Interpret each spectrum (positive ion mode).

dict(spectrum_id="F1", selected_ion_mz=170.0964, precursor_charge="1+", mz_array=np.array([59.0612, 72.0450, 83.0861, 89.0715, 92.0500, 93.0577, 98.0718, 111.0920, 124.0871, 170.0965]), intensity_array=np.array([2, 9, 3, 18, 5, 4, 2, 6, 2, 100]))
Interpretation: The ion is C12H12N+. Observed at 567 s.

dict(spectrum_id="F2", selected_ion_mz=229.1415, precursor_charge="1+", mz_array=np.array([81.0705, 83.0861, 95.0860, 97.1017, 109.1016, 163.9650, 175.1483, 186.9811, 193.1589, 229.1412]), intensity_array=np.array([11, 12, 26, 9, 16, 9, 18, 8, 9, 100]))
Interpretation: No formula scored well. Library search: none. Observed at 571 s.

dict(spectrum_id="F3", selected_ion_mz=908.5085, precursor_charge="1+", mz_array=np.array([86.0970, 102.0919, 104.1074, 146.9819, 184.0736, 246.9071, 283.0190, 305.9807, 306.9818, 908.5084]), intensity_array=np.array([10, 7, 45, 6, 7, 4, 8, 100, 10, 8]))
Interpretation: Fragments with one fitting formula: 104.1074 C5H14NO+, 102.0919 C5H12NO+, 86.0970 C5H12N+. Commonly read as 104.1074 (choline), though other structures fit. No formula scored well. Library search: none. Observed at 566 s.

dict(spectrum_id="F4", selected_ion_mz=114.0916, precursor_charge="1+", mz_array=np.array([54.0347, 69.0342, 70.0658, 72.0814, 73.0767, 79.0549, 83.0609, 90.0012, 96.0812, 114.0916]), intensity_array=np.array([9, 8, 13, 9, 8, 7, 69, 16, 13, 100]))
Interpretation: Tentative composition C6H12NO+. Observed at 571 s.

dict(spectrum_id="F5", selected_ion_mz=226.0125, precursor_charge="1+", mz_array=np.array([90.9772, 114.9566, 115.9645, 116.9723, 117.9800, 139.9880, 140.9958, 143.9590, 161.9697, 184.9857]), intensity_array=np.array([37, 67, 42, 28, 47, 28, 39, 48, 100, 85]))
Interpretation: Reads as inorganic or metal-containing ion. A better scan would help confirm this. Observed at 566 s.

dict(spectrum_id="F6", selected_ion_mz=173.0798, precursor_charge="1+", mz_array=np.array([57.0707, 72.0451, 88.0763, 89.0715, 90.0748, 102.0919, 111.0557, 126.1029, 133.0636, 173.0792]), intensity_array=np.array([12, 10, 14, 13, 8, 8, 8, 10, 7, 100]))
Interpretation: Fragments with one fitting formula: 111.0557 C5H7N2O+, 57.0707 C4H9+. No formula scored well. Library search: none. Observed at 570 s.

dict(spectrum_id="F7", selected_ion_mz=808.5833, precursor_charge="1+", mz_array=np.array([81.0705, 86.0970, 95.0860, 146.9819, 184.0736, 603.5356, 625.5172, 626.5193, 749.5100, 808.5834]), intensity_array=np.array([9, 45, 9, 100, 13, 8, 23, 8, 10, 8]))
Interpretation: Ion C44H84NNaO8P+, likely [M+Na]+ of C44H84NO8P; structure open. Observed at 569 s.
Peaks: 81.0705 = C6H9+; 86.0970 = C5H12N+; 95.0860 = C7H11+; 146.9819 = C2H5NaO4P+; 749.5100 = C41H75NaO8P+ (loss of C3H9N); 808.5834 = C44H84NNaO8P+ (precursor)

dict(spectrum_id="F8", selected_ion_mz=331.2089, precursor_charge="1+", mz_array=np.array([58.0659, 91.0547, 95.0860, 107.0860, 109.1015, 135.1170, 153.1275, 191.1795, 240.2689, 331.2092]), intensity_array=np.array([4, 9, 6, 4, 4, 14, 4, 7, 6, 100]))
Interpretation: Fragments with one fitting formula: 135.1170 C10H15+, 109.1015 C8H13+, 107.0860 C8H11+, 95.0860 C7H11+, 91.0547 C7H7+, 58.0659 C3H8N+. Commonly read as 91.0547 (benzyl or tropylium), though other structures fit. No formula scored well. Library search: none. Observed at 568 s.

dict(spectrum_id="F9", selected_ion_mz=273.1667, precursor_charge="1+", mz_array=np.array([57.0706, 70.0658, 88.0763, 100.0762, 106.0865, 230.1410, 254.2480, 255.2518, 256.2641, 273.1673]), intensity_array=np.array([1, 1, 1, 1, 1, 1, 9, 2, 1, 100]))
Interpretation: Fragments with one fitting formula: 106.0865 C4H12NO2+, 70.0658 C4H8N+, 57.0706 C4H9+. No formula scored well. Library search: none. Observed at 572 s.

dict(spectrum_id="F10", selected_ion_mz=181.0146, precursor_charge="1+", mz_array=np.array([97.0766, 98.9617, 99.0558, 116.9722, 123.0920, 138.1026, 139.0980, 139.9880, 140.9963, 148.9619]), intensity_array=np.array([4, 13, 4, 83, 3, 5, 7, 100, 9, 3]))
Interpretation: Reads as inorganic or metal-containing ion. Observed at 568 s.

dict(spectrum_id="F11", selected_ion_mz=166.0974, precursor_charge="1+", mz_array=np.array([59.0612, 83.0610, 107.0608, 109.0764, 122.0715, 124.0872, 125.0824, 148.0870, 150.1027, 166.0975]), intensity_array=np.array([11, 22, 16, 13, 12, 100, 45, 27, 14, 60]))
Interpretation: Ion C8H12N3O+, likely [M+H]+ of C8H11N3O; structure open. Observed at 571 s.
Peaks: 59.0612 = C2H7N2+; 83.0610 = C4H7N2+ (loss of C4H5NO); 107.0608 = C6H7N2+ (loss of C2H5NO); 109.0764 = C6H9N2+ (loss of C2H3NO); 122.0715 = C6H8N3+ (loss of C2H4O); 124.0872 = C6H10N3+ (loss of C2H2O); 148.0870 = C8H10N3+ (loss of H2O); 166.0975 = C8H12N3O+ (precursor)
Structure candidates for C8H11N3O [M+H]+, most likely first: 0.09 N-(2,5-dimethylpyrimidin-4-yl)acetamide, CC(=O)Nc1nc(C)ncc1C (in silico); 0.04 CC(=O)Nc1cnc(C)nc1C (in silico); 0.04 CC(=O)Nc1nc(C)cnc1C (in silico); 0.83 something else

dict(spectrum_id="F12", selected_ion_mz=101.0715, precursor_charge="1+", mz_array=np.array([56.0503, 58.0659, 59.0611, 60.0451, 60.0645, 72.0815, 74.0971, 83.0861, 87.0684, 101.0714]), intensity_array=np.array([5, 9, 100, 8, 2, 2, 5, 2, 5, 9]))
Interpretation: Ion C4H9N2O+, likely [M+H]+ of C4H8N2O; structure open. Observed at 571 s.
Peaks: 56.0503 = C3H6N+ (loss of CH3NO); 58.0659 = C3H8N+ (loss of HNCO); 59.0611 = C2H7N2+ (loss of C2H2O); 60.0451 = C2H6NO+ (loss of C2H3N); 101.0714 = C4H9N2O+ (precursor)

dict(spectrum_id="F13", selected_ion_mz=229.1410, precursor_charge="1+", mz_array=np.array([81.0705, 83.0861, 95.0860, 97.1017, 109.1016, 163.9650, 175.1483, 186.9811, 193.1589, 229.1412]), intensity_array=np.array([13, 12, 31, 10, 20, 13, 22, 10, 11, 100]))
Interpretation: No formula scored well. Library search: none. Observed at 565 s.

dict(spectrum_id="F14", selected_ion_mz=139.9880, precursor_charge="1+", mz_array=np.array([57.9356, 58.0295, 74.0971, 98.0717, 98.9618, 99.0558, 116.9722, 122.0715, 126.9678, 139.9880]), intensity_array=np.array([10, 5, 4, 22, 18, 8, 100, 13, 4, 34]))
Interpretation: Reads as inorganic or metal-containing ion. A better scan would help confirm this. Observed at 569 s.

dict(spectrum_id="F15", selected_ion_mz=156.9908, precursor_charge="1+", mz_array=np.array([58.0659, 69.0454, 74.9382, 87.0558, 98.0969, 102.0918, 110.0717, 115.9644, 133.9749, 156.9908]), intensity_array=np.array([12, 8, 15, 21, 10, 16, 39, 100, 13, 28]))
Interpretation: Reads as inorganic or metal-containing ion. A better scan would help confirm this. Observed at 569 s.

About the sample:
Instrument: Q Exactive
Run type: blank
Method: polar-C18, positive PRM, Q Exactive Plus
Project: Massive UTEP BB Pos PRM 04192019
MassIVE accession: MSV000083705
